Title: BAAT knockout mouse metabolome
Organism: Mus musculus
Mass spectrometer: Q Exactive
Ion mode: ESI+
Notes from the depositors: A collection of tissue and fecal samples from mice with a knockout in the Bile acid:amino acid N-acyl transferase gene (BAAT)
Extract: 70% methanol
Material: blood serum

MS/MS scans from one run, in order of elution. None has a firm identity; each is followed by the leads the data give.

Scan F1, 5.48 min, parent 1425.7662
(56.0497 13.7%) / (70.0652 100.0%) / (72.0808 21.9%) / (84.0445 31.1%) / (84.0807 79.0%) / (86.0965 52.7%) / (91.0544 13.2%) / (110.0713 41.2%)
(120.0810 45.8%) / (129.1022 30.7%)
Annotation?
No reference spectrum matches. Formula: undetermined. Low-mass fragments fit 129.1022 C6H13N2O+, 120.0810 C8H10N+, 110.0713 C5H8N3+, 91.0544 C7H7+, 86.0965 C5H12N+, 84.0807 C5H10N+, 84.0445 C4H6NO+, 72.0808 C4H10N+, 70.0652 C4H8N+, 56.0497 C3H6N+.

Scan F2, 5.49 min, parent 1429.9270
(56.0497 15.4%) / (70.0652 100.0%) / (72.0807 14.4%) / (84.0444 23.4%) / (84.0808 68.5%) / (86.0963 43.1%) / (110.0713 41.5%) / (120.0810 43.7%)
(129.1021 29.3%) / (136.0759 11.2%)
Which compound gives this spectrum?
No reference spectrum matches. Formula: undetermined. Low-mass fragments fit 136.0759 C8H10NO+, 129.1021 C6H13N2O+, 120.0810 C8H10N+, 110.0713 C5H8N3+, 86.0963 C5H12N+, 84.0808 C5H10N+, 84.0444 C4H6NO+, 72.0807 C4H10N+, 70.0652 C4H8N+, 56.0497 C3H6N+.

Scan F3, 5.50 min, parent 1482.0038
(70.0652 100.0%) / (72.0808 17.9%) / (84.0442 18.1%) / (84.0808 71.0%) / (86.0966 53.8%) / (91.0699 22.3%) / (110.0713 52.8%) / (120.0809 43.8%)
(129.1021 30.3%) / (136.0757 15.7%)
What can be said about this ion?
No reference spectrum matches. Formula: undetermined. Low-mass fragments fit 136.0757 C8H10NO+, 129.1021 C6H13N2O+, 120.0809 C8H10N+, 110.0713 C5H8N3+, 86.0966 C5H12N+, 84.0808 C5H10N+, 84.0442 C4H6NO+, 72.0808 C4H10N+, 70.0652 C4H8N+.

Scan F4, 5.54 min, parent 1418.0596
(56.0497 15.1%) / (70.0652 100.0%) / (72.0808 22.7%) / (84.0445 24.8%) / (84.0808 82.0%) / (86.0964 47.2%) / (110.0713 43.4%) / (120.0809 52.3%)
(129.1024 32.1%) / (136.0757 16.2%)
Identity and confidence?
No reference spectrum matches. Formula: undetermined. Low-mass fragments fit 136.0757 C8H10NO+, 129.1024 C6H13N2O+, 120.0809 C8H10N+, 110.0713 C5H8N3+, 86.0964 C5H12N+, 84.0808 C5H10N+, 84.0445 C4H6NO+, 72.0808 C4H10N+, 70.0652 C4H8N+, 56.0497 C3H6N+.

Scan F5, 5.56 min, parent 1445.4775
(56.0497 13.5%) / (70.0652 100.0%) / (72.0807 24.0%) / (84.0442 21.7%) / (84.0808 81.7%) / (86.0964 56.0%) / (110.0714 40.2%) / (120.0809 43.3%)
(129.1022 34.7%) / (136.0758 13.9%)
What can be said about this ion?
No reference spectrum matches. Formula: undetermined. Low-mass fragments fit 136.0758 C8H10NO+, 129.1022 C6H13N2O+, 120.0809 C8H10N+, 110.0714 C5H8N3+, 86.0964 C5H12N+, 84.0808 C5H10N+, 84.0442 C4H6NO+, 72.0807 C4H10N+, 70.0652 C4H8N+, 56.0497 C3H6N+.

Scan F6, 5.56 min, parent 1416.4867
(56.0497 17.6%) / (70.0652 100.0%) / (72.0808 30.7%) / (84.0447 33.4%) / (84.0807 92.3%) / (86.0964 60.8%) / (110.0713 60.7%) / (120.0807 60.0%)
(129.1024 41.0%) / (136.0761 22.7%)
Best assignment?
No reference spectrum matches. Formula: undetermined. Low-mass fragments fit 136.0761 C8H10NO+, 129.1024 C6H13N2O+, 120.0807 C8H10N+, 110.0713 C5H8N3+, 86.0964 C5H12N+, 84.0807 C5H10N+, 84.0447 C4H6NO+, 72.0808 C4H10N+, 70.0652 C4H8N+, 56.0497 C3H6N+.

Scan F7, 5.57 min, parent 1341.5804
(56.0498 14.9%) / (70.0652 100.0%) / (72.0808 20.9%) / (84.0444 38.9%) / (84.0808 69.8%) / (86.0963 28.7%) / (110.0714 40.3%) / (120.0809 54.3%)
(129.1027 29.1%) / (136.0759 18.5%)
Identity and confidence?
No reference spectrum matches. Formula: undetermined. Low-mass fragments fit 136.0759 C8H10NO+, 129.1027 C6H13N2O+, 120.0809 C8H10N+, 110.0714 C5H8N3+, 86.0963 C5H12N+, 84.0808 C5H10N+, 84.0444 C4H6NO+, 72.0808 C4H10N+, 70.0652 C4H8N+, 56.0498 C3H6N+.

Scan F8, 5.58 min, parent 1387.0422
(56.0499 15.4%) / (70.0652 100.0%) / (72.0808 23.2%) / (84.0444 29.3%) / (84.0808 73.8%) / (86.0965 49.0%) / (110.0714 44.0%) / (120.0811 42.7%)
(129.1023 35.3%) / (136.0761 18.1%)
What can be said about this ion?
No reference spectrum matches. Formula: undetermined. Low-mass fragments fit 136.0761 C8H10NO+, 129.1023 C6H13N2O+, 120.0811 C8H10N+, 110.0714 C5H8N3+, 86.0965 C5H12N+, 84.0808 C5H10N+, 84.0444 C4H6NO+, 72.0808 C4H10N+, 70.0652 C4H8N+, 56.0499 C3H6N+.

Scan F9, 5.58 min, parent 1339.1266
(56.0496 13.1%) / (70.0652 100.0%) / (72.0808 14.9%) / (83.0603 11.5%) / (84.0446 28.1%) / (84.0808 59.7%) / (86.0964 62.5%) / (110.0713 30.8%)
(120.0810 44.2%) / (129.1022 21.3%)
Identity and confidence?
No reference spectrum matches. Formula: undetermined. Low-mass fragments fit 129.1022 C6H13N2O+, 120.0810 C8H10N+, 110.0713 C5H8N3+, 86.0964 C5H12N+, 84.0808 C5H10N+, 84.0446 C4H6NO+, 83.0603 C4H7N2+, 72.0808 C4H10N+, 70.0652 C4H8N+, 56.0496 C3H6N+.

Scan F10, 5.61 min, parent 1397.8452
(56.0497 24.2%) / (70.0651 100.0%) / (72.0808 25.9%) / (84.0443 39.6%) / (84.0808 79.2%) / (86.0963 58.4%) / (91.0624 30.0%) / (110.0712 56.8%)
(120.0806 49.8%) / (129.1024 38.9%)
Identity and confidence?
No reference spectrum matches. Formula: undetermined. Low-mass fragments fit 129.1024 C6H13N2O+, 120.0806 C8H10N+, 110.0712 C5H8N3+, 86.0963 C5H12N+, 84.0808 C5H10N+, 84.0443 C4H6NO+, 72.0808 C4H10N+, 70.0651 C4H8N+, 56.0497 C3H6N+.

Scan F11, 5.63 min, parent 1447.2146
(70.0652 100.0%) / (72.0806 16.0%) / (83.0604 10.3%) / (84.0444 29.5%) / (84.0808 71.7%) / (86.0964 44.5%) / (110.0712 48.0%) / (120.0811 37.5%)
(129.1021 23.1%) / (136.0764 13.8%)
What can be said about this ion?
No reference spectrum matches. Formula: undetermined. Low-mass fragments fit 129.1021 C6H13N2O+, 120.0811 C8H10N+, 110.0712 C5H8N3+, 86.0964 C5H12N+, 84.0808 C5H10N+, 84.0444 C4H6NO+, 83.0604 C4H7N2+, 72.0806 C4H10N+, 70.0652 C4H8N+.

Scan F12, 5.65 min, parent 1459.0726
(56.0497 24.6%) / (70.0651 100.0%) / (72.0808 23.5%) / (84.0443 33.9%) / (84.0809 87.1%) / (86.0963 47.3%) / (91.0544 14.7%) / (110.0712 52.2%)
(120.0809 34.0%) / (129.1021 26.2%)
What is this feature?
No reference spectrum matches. Formula: undetermined. Low-mass fragments fit 129.1021 C6H13N2O+, 120.0809 C8H10N+, 110.0712 C5H8N3+, 91.0544 C7H7+, 86.0963 C5H12N+, 84.0809 C5H10N+, 84.0443 C4H6NO+, 72.0808 C4H10N+, 70.0651 C4H8N+, 56.0497 C3H6N+.

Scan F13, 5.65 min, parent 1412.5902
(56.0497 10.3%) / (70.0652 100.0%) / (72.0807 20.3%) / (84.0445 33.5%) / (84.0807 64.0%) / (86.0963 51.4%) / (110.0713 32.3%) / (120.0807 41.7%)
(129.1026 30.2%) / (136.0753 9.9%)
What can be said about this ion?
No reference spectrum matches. Formula: undetermined. Low-mass fragments fit 136.0753 C8H10NO+, 129.1026 C6H13N2O+, 120.0807 C8H10N+, 110.0713 C5H8N3+, 86.0963 C5H12N+, 84.0807 C5H10N+, 84.0445 C4H6NO+, 72.0807 C4H10N+, 70.0652 C4H8N+, 56.0497 C3H6N+.

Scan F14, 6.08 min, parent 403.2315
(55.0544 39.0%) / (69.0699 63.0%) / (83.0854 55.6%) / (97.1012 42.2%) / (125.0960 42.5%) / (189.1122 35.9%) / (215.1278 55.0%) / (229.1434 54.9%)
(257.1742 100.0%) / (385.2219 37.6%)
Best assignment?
Ion C20H35O8+, likely [M+H]+ of C20H34O8; structure open.
Peaks:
- 55.0544 C4H7+
- 69.0699 C5H9+
- 83.0854 C6H11+
- 97.1012 C7H13+
- 125.0960 C8H13O+
- 189.1122 C9H17O4+
- 215.1278 C11H19O4+ (C9H16O4 lost)
- 229.1434 C12H21O4+ (C8H14O4 lost)
- 257.1742 C14H25O4+ (C6H10O4 lost)
- 385.2219 C20H33O7+ (H2O lost)

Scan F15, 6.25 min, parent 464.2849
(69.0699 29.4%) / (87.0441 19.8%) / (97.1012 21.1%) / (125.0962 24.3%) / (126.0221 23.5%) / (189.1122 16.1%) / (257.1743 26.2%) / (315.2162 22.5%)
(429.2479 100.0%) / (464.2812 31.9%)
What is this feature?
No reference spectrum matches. Ranked ion formulas (unconfirmed): C22H42NO9+ (score 0.74, explains 94%). Assuming C22H42NO9+: peaks explained: 429.2479 C22H37O8+, 315.2162 C17H31O5+, 257.1743 C14H25O4+, 189.1122 C9H17O4+, 125.0962 C8H13O+, 97.1012 C7H13+, 87.0441 C4H7O2+, 69.0699 C5H9+. Precursor loses H2O + NH3 to 429.2479.

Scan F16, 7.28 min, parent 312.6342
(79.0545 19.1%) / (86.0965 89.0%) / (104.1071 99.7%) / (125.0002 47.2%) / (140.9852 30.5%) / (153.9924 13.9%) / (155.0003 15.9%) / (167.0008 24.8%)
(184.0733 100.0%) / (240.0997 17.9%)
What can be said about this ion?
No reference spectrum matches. Formula: undetermined. Low-mass fragments fit 104.1071 C5H14NO+, 86.0965 C5H12N+, 79.0545 C6H7+.
